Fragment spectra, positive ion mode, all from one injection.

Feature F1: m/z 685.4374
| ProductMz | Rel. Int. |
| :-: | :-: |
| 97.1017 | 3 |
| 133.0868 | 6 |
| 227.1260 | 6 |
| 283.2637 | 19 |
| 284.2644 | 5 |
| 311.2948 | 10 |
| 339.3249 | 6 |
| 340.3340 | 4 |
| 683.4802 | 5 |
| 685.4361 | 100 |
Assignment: Tentative composition C42H63NaO4P+. Another ion of the same compound would help confirm this. Observed at 498 s.

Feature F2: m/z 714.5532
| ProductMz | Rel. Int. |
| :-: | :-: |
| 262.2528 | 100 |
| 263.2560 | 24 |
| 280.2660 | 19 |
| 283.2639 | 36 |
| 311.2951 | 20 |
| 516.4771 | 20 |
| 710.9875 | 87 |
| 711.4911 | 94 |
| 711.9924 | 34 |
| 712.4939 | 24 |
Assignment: A weak lead: HexCer 34:2;O3, C40H75NO9, [M+H]+. Some main peaks are unassigned, so the spectrum may be mixed. Observed at 509 s.

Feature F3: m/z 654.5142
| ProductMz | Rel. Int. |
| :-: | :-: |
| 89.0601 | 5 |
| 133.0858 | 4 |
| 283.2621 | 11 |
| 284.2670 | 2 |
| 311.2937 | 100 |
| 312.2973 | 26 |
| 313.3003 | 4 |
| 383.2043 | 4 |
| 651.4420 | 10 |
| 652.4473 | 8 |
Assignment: [M+NH4]+ of C34H68O10; a weak lead is CCCCCCCCCCCCCCCCCC(=O)OCCOCCOCCOCCOCCOCCOCCOCCO or something close to it. Observed at 483 s.
Ranked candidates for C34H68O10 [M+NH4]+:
  CCCCCCCCCCCCCCCCCC(=O)OCCOCCOCCOCCOCCOCCOCCOCCO (0.53)
  CC(C)CCCCCCCCCCCCCCC(=O)OCCOCCOCCOCCOCCOCCOCCOCCO (0.06)
  none of these (0.41)

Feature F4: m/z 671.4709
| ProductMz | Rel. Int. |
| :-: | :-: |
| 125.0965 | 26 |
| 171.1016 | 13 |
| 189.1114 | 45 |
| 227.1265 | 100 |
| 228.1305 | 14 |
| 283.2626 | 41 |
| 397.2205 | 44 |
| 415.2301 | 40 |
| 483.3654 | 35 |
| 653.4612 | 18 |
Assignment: Tentative composition C37H67O10+. Observed at 488 s.
Fragment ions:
  653.4612 = C37H65O9+ (H2O lost)
  483.3654 = C28H51O6+
  415.2301 = C21H35O8+
  397.2205 = C21H33O7+
  227.1265 = C12H19O4+
  189.1114 = C9H17O4+
  171.1016 = C9H15O3+
  125.0965 = C8H13O+

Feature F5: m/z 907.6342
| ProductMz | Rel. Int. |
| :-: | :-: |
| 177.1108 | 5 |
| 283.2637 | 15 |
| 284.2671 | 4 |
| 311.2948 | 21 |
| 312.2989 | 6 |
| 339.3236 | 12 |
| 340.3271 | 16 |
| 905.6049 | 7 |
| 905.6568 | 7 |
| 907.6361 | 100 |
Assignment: Tentative composition C46H92NaO15+. Another ion of the same compound would help confirm this. Observed at 507 s.

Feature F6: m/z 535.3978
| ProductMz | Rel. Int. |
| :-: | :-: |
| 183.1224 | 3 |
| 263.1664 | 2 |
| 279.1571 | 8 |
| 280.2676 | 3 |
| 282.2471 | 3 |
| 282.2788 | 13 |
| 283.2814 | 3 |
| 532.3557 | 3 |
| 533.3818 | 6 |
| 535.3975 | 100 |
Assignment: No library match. Formula: undetermined. Observed at 529 s.

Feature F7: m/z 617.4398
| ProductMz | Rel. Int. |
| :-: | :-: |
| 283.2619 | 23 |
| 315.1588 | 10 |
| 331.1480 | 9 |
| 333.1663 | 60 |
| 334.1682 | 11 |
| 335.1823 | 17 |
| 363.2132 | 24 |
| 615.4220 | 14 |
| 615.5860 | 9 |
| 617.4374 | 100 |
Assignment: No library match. Formula: undetermined. Observed at 528 s.

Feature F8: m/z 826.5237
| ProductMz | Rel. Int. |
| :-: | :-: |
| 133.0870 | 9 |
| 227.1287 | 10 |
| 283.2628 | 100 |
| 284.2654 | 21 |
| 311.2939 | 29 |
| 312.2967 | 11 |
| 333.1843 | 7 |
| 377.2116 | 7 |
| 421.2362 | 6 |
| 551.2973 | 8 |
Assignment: Tentative composition C44H77NO11P+. Observed at 494 s.
Fragment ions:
  551.2973 = C26H48O10P+
  377.2116 = C25H29O3+
  227.1287 = C12H19O4+

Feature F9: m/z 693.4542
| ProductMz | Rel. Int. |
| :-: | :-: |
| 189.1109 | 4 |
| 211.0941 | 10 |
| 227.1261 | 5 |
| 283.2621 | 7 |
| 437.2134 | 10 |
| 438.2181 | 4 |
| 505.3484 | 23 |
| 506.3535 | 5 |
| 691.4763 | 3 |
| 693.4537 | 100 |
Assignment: Tentative composition C37H66NaO10+. Observed at 487 s.
Fragment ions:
  693.4537 = C37H66NaO10+ (precursor)
  505.3484 = C28H50NaO6+
  437.2134 = C21H34NaO8+
  227.1261 = C10H20NaO4+
  211.0941 = C9H16NaO4+

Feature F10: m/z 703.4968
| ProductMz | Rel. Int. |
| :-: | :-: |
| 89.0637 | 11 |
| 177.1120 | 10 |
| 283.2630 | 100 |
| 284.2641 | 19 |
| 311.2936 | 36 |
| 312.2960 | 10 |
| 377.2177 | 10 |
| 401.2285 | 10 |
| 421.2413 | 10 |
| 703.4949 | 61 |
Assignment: Tentative composition C36H72NaO11+. A better scan would help confirm this. Observed at 483 s.
Ranked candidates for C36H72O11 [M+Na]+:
  CCCCCCCCCCCCCCCCCC(=O)OCCOCCOCCOCCOCCOCCOCCOCCOCCO (0.31)
  none of these (0.69)
Fragment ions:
  377.2177 = C18H33O8+

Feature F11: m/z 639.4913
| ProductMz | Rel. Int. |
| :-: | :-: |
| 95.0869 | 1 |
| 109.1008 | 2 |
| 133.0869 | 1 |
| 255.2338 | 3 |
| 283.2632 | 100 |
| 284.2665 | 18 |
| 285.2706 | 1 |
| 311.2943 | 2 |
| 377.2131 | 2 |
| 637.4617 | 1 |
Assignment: Likely 2-[2-[2-(2-dodecoxyethoxy)ethoxy]ethoxy]ethyl hexadecanoate, CCCCCCCCCCCCCCCC(=O)OCCOCCOCCOCCOCCCCCCCCCCCC or a close isomer (C36H72O6, [M+K]+). Observed at 527 s.

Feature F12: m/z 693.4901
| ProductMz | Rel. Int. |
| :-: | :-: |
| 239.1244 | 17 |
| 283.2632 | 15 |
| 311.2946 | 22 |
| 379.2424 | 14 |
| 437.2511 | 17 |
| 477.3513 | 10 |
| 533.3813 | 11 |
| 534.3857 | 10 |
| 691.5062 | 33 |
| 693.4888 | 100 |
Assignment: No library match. Formula: undetermined. Observed at 533 s.

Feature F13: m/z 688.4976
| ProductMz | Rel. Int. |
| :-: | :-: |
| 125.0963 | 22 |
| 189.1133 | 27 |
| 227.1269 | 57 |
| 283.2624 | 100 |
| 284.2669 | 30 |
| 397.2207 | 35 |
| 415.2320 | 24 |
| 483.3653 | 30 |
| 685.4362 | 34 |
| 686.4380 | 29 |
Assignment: Tentative composition C37H70NO10+. Observed at 489 s.
Fragment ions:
  483.3653 = C28H51O6+
  415.2320 = C21H35O8+
  227.1269 = C12H19O4+
  189.1133 = C9H17O4+
  125.0963 = C8H13O+

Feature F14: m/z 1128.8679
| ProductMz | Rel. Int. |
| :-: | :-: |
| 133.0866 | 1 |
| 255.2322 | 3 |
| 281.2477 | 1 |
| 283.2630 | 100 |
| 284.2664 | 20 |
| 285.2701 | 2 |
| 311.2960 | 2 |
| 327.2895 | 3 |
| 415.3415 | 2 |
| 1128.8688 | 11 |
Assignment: Tentative composition C60H122NO17+. Observed at 549 s.
Ranked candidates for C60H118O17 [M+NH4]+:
  CCCCCCCCCCCCCCCC(=O)OCCOCCOCCOCCOCCOCCOCCOCCOCCOCCOCCOCCOCCOCCOC(=O)CCCCCCCCCCCCCCC (in silico) (0.14)
  none of these (0.86)

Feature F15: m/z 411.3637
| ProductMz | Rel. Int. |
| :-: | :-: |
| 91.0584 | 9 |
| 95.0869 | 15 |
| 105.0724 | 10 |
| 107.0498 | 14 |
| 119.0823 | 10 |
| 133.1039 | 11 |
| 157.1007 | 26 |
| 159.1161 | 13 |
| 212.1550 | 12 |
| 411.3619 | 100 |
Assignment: Tentative composition C29H47O+. A better scan would help confirm this. Observed at 544 s.

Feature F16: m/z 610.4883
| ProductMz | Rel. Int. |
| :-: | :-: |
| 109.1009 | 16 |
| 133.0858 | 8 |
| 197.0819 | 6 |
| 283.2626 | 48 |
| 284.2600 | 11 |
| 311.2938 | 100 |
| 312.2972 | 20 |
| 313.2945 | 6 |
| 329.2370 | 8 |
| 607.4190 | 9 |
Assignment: Tentative composition C32H68NO9+. Observed at 485 s.
Fragment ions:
  284.2600 = C17H34NO2+
  197.0819 = C10H13O4+
  109.1009 = C8H13+

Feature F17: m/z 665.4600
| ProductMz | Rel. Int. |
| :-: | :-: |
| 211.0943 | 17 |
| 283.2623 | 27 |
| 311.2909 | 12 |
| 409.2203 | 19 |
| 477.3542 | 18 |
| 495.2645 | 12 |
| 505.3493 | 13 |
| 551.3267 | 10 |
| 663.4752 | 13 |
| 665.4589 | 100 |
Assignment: Tentative composition C36H66NaO9+. Observed at 490 s.
Fragment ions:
  665.4589 = C36H66NaO9+ (precursor)
  505.3493 = C28H50NaO6+
  477.3542 = C27H50NaO5+
  409.2203 = C20H34NaO7+
  211.0943 = C9H16NaO4+

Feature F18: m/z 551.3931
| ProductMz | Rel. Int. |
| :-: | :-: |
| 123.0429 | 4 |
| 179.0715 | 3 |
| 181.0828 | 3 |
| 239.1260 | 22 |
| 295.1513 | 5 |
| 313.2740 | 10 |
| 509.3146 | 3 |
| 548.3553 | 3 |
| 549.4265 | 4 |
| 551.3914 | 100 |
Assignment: Tentative composition C30H56NaO7+. Observed at 508 s.
Fragment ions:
  551.3914 = C30H56NaO7+ (precursor)
  313.2740 = C19H37O3+
  295.1513 = C14H24NaO5+
  239.1260 = C11H20NaO4+
  181.0828 = C8H14NaO3+
  179.0715 = C10H11O3+

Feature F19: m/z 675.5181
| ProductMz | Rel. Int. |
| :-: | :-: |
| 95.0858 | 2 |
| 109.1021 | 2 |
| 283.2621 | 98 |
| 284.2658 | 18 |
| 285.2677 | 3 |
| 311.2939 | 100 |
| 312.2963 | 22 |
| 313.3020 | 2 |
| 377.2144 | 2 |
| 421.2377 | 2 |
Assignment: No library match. Candidate ion formulas, none certain: C41H71O7+ (score 0.39, explains 60%). Observed at 584 s.

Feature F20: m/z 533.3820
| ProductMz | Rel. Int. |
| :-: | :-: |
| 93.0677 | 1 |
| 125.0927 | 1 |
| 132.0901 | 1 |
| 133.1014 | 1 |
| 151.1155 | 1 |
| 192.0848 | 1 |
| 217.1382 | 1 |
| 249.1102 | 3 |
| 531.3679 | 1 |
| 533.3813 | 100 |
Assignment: Tentative composition C30H54NaO6+. Observed at 508 s.

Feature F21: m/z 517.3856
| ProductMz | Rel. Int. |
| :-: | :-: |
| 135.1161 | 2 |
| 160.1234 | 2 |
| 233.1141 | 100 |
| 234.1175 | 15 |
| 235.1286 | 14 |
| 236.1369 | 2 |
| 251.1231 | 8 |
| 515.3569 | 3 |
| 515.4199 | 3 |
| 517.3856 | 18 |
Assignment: C30H54NaO5+; most likely C30H54O5 as [M+Na]+. No structure assigned. Another ion of the same compound would help confirm this. Observed at 522 s.
Fragment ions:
  517.3856 = C30H54NaO5+ (precursor)
  233.1141 = C12H18NaO3+

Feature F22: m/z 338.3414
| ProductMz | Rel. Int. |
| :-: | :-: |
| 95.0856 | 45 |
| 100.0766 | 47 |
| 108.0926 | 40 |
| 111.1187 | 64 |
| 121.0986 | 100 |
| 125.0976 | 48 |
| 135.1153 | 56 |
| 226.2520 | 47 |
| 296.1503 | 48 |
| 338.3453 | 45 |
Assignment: Ion formula C22H44NO+; adduct and structure open. A better scan would help confirm this. Some main peaks are unassigned, so the spectrum may be mixed. Observed at 500 s.

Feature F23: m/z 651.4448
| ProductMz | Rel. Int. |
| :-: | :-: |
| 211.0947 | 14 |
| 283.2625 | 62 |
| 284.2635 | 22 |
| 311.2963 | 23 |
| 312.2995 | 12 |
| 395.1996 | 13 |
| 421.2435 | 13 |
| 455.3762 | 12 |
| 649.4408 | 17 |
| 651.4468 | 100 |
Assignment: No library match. Formula: undetermined. Observed at 484 s.

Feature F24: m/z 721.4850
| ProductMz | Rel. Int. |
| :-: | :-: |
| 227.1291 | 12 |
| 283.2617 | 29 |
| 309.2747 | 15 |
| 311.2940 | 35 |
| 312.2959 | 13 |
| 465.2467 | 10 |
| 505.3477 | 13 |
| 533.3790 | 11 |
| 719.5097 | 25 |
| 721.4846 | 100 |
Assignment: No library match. Formula: undetermined. Observed at 526 s.

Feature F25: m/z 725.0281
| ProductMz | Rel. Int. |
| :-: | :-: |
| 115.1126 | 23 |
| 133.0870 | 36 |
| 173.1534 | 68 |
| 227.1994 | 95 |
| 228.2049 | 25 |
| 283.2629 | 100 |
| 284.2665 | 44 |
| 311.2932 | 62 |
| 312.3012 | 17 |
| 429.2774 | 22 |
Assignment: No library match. Formula: undetermined. Fragments with one fitting formula: 115.1126 C7H15O+. Observed at 548 s.

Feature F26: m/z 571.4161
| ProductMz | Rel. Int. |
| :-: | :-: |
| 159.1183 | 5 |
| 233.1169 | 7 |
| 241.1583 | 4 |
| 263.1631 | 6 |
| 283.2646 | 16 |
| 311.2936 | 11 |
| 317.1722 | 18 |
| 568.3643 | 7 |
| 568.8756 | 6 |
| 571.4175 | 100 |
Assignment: Tentative composition C30H60NaO8+. Another ion of the same compound would help confirm this. Observed at 486 s.

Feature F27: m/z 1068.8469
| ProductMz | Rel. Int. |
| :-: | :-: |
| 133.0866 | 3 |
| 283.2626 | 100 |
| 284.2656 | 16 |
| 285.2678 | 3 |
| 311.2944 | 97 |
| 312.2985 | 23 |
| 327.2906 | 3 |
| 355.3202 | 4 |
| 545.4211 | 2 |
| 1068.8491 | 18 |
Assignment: Likely CCCCCCCCCCCCCCCCCC(=O)OCCOCCOCCOCCOCCOCCOCCOCCOCCOCCOCCOCCOC(=O)CCCCCCCCCCCCCCC or a close isomer (C58H114O15, [M+NH4]+). Observed at 547 s.
Ranked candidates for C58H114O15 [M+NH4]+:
  CCCCCCCCCCCCCCCCCC(=O)OCCOCCOCCOCCOCCOCCOCCOCCOCCOCCOCCOCCOC(=O)CCCCCCCCCCCCCCC (0.74)
  none of these (0.26)

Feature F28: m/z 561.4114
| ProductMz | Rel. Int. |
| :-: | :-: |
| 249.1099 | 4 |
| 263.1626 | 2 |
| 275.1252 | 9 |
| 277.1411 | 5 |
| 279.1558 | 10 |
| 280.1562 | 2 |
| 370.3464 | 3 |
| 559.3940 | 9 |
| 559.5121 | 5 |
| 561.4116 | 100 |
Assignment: Tentative composition C32H58NaO6+. Another ion of the same compound would help confirm this. Observed at 532 s.
Fragment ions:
  561.4116 = C32H58NaO6+ (precursor)
  279.1558 = C14H24NaO4+
  277.1411 = C14H22NaO4+
  275.1252 = C14H20NaO4+
  249.1099 = C12H18NaO4+

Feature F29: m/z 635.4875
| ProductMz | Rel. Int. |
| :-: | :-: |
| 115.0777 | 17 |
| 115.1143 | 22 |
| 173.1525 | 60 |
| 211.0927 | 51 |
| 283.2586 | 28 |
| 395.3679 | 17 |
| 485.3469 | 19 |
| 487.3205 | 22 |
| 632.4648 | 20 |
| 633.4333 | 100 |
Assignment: Tentative composition C38H67O7+. A better scan would help confirm this. Some main peaks are unassigned, so the spectrum may be mixed. Observed at 520 s.

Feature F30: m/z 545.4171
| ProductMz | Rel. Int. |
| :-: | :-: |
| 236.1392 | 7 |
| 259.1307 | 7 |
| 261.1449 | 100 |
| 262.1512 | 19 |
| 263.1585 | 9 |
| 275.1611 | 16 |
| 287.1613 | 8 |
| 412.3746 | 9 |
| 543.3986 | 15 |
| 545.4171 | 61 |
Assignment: Tentative composition C32H58NaO5+. A better scan would help confirm this. Observed at 531 s.
Fragment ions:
  545.4171 = C32H58NaO5+ (precursor)
  287.1613 = C16H24NaO3+
  275.1611 = C15H24NaO3+
  261.1449 = C14H22NaO3+
  259.1307 = C14H20NaO3+

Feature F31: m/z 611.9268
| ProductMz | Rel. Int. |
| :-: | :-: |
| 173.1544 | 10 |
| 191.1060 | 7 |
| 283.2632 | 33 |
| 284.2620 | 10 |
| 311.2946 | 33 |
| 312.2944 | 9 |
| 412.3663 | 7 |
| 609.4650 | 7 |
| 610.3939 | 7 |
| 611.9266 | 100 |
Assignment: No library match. Formula: undetermined. Fragments with one fitting formula: 173.1544 C10H21O2+. Observed at 512 s.

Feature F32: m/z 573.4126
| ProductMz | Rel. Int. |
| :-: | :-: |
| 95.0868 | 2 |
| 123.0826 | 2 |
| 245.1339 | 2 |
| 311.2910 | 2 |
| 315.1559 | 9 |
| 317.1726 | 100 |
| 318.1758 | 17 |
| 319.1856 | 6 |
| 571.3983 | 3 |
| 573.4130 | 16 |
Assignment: C33H58NaO6+; most likely C33H58O6 as [M+Na]+. No structure assigned. Observed at 516 s.
Fragment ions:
  573.4130 = C33H58NaO6+ (precursor)
  317.1726 = C17H26NaO4+
  315.1559 = C17H24NaO4+

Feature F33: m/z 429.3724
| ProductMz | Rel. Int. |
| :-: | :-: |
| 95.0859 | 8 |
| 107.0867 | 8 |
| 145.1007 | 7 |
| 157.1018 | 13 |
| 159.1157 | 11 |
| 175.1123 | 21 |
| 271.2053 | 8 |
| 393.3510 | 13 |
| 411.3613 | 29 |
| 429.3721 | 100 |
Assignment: [M+H]+ of C29H48O2; a weak lead is CCC(CCC(C)C1CCC2C3C(=O)C=C4CC(O)CCC4(C)C3CCC12C)C(C)C or something close to it. Class: Steroids and steroid derivatives. Observed at 510 s.
Ranked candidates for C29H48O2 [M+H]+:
  CCC(CCC(C)C1CCC2C3C(=O)C=C4CC(O)CCC4(C)C3CCC12C)C(C)C (0.24)
  6alpha-hydroxystigmast-4-en-3-one, CCC(CCC(C)C1CCC2C3CC(O)C4=CC(=O)CCC4(C)C3CCC12C)C(C)C (0.10)
  CCC(CCC(C)C1CCC2C3C(C=O)=C4CC(O)CCC4(C)C3CCC12C)C(C)C (0.05)
  none of these (0.61)
Fragment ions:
  429.3721 = C29H49O2+ (precursor)
  411.3613 = C29H47O+ (H2O lost)
  393.3510 = C29H45+ (2 H2O lost)
  271.2053 = C19H27O+
  175.1123 = C12H15O+
  157.1018 = C12H13+
  145.1007 = C11H13+
  95.0859 = C7H11+

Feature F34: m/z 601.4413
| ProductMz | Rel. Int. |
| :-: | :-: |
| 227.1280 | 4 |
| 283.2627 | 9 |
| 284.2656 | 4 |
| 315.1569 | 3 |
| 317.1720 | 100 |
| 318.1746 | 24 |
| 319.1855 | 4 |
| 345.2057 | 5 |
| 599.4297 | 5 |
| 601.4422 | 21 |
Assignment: C35H62NaO6+; most likely C35H62O6 as [M+Na]+. No structure assigned. Another ion of the same compound would help confirm this. Observed at 540 s.
Fragment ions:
  601.4422 = C35H62NaO6+ (precursor)
  345.2057 = C19H30NaO4+
  317.1720 = C17H26NaO4+
  227.1280 = C12H19O4+

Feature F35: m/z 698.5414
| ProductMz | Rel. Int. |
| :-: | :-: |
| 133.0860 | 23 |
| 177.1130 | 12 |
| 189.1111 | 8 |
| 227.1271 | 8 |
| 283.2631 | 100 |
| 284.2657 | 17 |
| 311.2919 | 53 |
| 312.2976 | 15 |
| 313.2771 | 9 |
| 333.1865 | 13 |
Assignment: C36H76NO11+; most likely C36H72O11 as [M+NH4]+. No structure assigned. Observed at 483 s.
Ranked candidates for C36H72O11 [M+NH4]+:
  CCCCCCCCCCCCCCCCCC(=O)OCCOCCOCCOCCOCCOCCOCCOCCOCCO (0.39)
  none of these (0.61)
Fragment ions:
  227.1271 = C12H19O4+
  189.1111 = C9H17O4+

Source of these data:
Source: Homo sapiens
Instrument: maXis
Clinical group: transplant recipients, chronic illness
Side: Left
Treatment: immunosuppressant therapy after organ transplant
Time: clinic visit
Extract: methanol 100%
Material: face skin swab
Method: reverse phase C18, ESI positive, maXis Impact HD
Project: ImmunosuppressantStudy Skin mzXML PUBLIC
